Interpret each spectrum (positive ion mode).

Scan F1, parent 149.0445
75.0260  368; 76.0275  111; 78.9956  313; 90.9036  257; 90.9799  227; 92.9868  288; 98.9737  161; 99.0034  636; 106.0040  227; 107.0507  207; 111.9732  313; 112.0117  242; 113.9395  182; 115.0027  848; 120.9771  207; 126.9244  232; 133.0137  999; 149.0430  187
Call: Ion formula probably C5H9O5+. Much of the strong signal is not assigned to this ion. RT 2.9 min.

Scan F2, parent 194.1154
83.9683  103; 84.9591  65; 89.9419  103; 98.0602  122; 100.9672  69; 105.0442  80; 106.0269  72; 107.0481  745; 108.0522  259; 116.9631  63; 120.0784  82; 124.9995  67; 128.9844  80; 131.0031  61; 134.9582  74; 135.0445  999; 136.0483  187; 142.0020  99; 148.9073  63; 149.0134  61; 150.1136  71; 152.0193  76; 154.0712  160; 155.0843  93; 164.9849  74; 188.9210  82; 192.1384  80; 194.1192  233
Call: By mass alone: 98.0602 C5H8NO+. No formula scored well. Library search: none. RT 2.7 min.

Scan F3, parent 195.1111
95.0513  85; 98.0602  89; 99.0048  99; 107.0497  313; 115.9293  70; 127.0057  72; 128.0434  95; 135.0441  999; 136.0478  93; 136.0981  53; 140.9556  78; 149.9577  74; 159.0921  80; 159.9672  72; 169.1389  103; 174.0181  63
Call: By mass alone: 98.0602 C5H8NO+. No formula scored well. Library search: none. RT 5.0 min.

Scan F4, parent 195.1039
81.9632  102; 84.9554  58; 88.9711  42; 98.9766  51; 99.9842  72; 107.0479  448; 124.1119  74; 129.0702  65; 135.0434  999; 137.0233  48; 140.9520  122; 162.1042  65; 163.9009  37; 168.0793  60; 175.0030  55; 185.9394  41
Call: By mass alone: 129.0702 C10H9+. No formula scored well. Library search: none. RT 5.0 min.

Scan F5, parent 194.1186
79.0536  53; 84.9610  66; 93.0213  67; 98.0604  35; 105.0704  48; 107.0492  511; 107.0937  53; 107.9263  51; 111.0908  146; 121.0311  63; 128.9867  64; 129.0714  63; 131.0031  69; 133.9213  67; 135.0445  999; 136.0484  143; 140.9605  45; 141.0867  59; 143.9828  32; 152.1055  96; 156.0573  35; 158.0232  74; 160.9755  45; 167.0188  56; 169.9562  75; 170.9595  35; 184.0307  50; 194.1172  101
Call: The ion is C11H16NO2+. A better scan would help confirm this. RT 3.7 min.
Fragment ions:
- m/z 79.0536 C6H7+
- m/z 105.0704 C8H9+ (loss of C3H7NO2)
- m/z 107.0492 C7H7O+ (loss of C4H9NO)
- m/z 135.0445 C8H7O2+ (loss of C3H9N)
- m/z 194.1172 C11H16NO2+ precursor

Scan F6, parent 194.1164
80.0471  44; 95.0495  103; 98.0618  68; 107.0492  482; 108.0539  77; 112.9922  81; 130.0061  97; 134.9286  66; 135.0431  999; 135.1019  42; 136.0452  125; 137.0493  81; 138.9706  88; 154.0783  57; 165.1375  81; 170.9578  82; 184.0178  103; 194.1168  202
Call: Ion formula probably C11H16NO2+. A better scan would help confirm this. RT 4.5 min.
Fragment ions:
- m/z 95.0495 C6H7O+ (loss of C5H9NO)
- m/z 107.0492 C7H7O+ (loss of C4H9NO)
- m/z 135.0431 C8H7O2+ (loss of C3H9N)
- m/z 194.1168 C11H16NO2+ precursor
Structure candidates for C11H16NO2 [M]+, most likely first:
- (4-carboxyphenyl)methyl-trimethylazanium, C[N+](C)(C)Cc1ccc(C(=O)O)cc1: 10%
- something else: 90%

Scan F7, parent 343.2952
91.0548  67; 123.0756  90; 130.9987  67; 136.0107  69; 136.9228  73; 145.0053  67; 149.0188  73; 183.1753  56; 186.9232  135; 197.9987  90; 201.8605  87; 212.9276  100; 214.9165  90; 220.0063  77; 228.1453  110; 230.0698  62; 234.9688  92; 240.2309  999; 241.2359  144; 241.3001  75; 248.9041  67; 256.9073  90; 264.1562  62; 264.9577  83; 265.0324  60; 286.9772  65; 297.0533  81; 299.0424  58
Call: Ion formula probably C19H39N2O3+. Class: Carboxylic acids and derivatives. RT 4.5 min.
Fragment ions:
- m/z 91.0548 C7H7+
- m/z 123.0756 C3H11N2O3+
- m/z 183.1753 C12H23O+
- m/z 240.2309 C15H30NO+

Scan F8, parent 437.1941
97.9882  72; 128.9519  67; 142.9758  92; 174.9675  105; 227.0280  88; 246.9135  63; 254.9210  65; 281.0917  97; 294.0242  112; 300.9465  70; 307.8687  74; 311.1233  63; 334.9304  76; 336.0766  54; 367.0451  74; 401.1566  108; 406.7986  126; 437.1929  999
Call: Ion formula probably C24H30NaO6+. A better scan would help confirm this. RT 5.5 min.

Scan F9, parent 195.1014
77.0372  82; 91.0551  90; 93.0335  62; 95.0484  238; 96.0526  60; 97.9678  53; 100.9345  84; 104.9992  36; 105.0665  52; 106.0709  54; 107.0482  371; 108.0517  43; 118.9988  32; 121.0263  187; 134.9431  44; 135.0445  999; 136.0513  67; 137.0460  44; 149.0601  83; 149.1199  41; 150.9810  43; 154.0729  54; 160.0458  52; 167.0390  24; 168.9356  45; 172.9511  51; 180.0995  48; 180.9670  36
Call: Likely formula C11H14O3 ([M+H]+, ion C11H15O3+). A better scan would help confirm this. RT 5.5 min.
Fragment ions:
- m/z 91.0551 C7H7+
- m/z 93.0335 C6H5O+
- m/z 95.0484 C6H7O+
- m/z 107.0482 C7H7O+ (loss of C4H8O2)
- m/z 135.0445 C8H7O2+ (loss of C3H8O)
- m/z 149.0601 C9H9O2+ (loss of C2H6O)

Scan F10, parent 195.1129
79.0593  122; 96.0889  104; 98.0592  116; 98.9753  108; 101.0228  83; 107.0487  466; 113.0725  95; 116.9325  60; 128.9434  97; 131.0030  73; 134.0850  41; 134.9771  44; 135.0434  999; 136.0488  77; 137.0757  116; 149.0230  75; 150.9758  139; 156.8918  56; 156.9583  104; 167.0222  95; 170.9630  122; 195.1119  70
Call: Likely formula C10H14N2O2 ([M+H]+, ion C10H15N2O2+). RT 4.2 min.
Fragment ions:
- m/z 98.0592 C5H8NO+ (loss of C5H7NO)
- m/z 107.0487 C7H7O+ (loss of C3H8N2O)
- m/z 135.0434 C8H7O2+ (loss of C2H8N2)
- m/z 195.1119 C10H15N2O2+ precursor
Structure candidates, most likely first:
- 2-(aminomethyl)-5-hydroxy-N,N-dimethylbenzamide, CN(C)C(=O)c1cc(O)ccc1CN as [M+H]+: 6%
- 4-[(2-aminoethylamino)methyl]benzoic acid, NCCNCc1ccc(C(=O)O)cc1 as [M+H]+: 4%
- O=C(c1ccc(CO)cc1)N1CC1 as [M+NH4]+ (in silico): 4%
- something else: 86%

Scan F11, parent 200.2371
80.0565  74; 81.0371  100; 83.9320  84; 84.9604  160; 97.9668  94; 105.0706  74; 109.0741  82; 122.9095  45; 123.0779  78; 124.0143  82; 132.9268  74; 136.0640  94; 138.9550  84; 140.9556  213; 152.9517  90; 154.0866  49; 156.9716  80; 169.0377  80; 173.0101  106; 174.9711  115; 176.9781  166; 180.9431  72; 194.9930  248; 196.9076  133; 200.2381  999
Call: Ion formula probably C13H30N+. Much of the strong signal is not assigned to this ion. RT 3.8 min.

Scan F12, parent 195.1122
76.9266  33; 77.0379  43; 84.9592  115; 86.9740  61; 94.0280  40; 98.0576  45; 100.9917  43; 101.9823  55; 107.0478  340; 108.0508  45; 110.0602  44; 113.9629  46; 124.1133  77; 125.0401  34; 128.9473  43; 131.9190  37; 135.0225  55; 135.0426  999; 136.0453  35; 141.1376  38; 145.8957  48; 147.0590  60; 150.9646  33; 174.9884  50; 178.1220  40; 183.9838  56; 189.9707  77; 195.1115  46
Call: The ion is C10H15N2O2+. A better scan would help confirm this. RT 3.7 min.

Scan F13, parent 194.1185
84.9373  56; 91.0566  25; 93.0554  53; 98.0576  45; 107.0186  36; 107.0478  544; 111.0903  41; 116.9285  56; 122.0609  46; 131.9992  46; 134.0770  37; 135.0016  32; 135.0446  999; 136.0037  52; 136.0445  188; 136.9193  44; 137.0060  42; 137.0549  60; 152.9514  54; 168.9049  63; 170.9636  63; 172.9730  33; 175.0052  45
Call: The ion is C11H16NO2+. A better scan would help confirm this. RT 4.9 min.
Fragment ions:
- m/z 122.0609 C7H8NO+ (loss of C4H8O)
- m/z 135.0446 C8H7O2+ (loss of C3H9N)
Structure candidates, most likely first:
- (4-carboxyphenyl)methyl-trimethylazanium, C[N+](C)(C)Cc1ccc(C(=O)O)cc1 as [M]+: 11%
- 2-phenyl-2-(trimethylazaniumyl)acetate, C[N+](C)(C)C(C(=O)[O-])c1ccccc1 as [M+H]+: 3%
- C[N+](C)(C)CC(=O)c1ccc(O)cc1 as [M]+ (in silico): 3%
- something else: 83%

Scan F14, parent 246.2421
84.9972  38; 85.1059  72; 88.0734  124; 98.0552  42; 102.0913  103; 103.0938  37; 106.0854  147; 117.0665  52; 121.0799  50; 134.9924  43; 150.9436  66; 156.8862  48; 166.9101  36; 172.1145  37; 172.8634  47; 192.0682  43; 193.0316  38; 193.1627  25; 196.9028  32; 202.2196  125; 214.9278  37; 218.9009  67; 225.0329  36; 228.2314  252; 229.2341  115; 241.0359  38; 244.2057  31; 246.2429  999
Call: Ion formula probably C14H32NO2+. RT 3.6 min.

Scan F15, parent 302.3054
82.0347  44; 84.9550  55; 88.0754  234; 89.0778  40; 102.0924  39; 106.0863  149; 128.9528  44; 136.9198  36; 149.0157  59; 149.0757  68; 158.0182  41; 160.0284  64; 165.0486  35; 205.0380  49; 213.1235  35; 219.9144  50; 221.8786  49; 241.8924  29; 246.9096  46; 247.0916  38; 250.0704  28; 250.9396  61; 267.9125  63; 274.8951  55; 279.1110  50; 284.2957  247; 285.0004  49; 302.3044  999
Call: The ion is C18H40NO2+. RT 5.1 min.

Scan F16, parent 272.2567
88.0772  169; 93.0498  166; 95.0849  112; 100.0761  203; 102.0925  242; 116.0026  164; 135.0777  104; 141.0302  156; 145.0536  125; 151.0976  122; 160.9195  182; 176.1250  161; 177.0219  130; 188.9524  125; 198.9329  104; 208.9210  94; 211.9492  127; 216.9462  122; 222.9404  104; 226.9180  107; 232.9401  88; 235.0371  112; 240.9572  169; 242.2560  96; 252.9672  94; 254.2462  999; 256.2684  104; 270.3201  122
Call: The ion is C16H34NO2+. A better scan would help confirm this. Much of the strong signal is not assigned to this ion. RT 4.5 min.

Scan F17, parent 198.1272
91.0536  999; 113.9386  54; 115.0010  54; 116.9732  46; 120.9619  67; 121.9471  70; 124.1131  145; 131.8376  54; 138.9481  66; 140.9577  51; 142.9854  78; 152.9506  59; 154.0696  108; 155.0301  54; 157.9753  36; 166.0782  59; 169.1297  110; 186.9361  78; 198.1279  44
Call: Ion formula probably C14H16N+. RT 2.6 min.
Fragment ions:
- m/z 91.0536 C7H7+
- m/z 198.1279 C14H16N+ precursor

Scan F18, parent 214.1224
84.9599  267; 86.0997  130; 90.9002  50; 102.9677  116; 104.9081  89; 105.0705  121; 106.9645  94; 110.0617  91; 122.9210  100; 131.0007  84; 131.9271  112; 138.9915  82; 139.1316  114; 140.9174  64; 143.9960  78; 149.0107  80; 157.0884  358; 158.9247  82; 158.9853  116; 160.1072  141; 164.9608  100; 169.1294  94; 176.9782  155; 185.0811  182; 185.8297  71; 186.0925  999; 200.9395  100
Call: Ion formula probably C14H16NO+. RT 2.9 min.

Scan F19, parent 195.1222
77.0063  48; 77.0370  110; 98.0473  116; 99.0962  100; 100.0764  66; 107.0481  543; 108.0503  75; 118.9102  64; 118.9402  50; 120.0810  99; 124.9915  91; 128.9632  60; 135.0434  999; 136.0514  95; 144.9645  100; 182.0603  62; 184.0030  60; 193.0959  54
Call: Ion formula probably C11H16NO2+. What was isolated is the M+1 isotope of that ion. RT 3.5 min.

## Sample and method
MS platform: maXis
Study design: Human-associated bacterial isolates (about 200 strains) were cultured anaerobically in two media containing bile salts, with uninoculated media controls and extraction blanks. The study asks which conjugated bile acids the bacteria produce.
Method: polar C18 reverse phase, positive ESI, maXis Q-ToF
Run type: blank
Dataset: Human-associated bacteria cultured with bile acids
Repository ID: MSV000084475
